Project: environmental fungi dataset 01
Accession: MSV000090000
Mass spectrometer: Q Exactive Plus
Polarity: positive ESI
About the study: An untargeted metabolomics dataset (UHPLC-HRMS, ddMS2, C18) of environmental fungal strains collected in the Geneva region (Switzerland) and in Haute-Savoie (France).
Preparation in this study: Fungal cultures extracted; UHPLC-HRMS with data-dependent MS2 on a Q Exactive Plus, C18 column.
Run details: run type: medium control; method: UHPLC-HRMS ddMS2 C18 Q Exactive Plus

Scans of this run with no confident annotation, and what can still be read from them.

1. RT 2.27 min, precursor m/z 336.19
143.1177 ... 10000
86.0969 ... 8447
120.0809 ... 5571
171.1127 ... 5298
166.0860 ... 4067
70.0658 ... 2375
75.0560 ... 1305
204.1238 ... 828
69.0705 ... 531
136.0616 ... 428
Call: No formula scored well. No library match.

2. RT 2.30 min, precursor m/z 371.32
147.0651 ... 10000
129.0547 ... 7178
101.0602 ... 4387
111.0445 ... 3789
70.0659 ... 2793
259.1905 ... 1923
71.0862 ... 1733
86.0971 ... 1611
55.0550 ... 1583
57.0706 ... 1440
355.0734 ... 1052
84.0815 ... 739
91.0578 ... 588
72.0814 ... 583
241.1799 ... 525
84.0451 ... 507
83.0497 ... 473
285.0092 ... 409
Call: No formula scored well. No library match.

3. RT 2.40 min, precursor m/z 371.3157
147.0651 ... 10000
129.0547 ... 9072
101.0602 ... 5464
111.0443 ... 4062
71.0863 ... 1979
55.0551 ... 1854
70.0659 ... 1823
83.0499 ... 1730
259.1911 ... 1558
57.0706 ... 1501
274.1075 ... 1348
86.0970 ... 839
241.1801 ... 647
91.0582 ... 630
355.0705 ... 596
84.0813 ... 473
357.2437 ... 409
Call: No formula scored well. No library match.

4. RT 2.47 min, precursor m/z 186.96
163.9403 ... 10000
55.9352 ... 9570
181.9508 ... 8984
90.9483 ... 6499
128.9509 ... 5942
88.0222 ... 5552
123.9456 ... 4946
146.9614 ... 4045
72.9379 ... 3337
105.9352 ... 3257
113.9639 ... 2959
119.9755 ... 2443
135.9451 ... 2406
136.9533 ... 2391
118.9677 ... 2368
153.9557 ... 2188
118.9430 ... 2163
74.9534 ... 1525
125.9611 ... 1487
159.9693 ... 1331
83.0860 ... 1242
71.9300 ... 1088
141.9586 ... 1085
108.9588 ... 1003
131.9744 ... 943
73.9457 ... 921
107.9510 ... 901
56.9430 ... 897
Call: Reads as inorganic or metal-containing ion. Estimated probability 0.80.

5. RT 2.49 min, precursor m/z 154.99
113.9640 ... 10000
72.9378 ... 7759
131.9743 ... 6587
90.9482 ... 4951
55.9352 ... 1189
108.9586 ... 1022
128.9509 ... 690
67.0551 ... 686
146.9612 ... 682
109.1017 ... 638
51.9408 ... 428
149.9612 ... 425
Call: Reads as inorganic or metal-containing ion. Estimated probability 0.80.

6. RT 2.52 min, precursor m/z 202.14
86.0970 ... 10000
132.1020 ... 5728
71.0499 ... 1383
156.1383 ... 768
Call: No formula scored well. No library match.

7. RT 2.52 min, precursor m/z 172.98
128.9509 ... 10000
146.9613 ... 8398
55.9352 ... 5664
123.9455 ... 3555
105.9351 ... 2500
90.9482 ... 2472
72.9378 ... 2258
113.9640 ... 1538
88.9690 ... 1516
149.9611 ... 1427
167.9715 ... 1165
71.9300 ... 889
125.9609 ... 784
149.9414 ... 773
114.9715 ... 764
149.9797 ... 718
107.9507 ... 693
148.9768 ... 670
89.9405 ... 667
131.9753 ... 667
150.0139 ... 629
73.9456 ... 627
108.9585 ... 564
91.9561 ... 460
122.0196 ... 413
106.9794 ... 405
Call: Reads as inorganic or metal-containing ion. Estimated probability 0.80.

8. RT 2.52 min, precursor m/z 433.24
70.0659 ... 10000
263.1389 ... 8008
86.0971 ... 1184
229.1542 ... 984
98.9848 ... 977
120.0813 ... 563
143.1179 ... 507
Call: No formula scored well. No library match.

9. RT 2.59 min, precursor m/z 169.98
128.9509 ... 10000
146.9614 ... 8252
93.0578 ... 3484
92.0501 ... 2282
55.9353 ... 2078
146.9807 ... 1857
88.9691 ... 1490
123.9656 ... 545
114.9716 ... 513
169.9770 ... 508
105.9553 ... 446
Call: Reads as inorganic or metal-containing ion. Estimated probability 0.80.

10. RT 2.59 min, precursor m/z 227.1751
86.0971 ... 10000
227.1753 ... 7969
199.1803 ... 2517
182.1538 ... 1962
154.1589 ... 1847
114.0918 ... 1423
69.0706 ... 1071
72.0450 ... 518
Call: No formula scored well. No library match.

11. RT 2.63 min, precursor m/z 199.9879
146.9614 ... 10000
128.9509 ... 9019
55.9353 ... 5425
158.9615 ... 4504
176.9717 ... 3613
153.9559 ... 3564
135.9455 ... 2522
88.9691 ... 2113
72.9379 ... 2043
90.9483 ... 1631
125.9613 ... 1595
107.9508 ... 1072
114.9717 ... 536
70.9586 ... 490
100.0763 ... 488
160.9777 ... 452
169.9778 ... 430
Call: Reads as inorganic or metal-containing ion. Estimated probability 0.80.

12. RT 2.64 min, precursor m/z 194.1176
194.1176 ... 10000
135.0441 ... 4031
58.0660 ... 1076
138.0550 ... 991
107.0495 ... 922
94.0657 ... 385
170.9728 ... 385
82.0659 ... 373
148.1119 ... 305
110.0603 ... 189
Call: No formula scored well. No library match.

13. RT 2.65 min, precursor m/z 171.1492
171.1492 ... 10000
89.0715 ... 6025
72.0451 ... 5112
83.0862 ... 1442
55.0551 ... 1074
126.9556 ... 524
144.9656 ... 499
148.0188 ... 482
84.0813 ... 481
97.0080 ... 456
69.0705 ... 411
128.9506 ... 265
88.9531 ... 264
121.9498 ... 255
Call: No formula scored well. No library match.

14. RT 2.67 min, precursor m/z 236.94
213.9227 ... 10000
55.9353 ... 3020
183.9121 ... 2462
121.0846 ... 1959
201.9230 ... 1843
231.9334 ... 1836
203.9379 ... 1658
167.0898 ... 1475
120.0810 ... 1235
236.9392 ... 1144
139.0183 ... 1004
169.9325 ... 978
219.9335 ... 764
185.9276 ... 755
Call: Reads as inorganic or metal-containing ion. Estimated probability 0.80.

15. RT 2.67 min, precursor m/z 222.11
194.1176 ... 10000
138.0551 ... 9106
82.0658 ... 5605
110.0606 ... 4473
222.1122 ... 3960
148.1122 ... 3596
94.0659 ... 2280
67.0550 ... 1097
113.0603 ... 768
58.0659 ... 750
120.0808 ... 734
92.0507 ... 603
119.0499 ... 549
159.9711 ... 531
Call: No formula scored well. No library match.
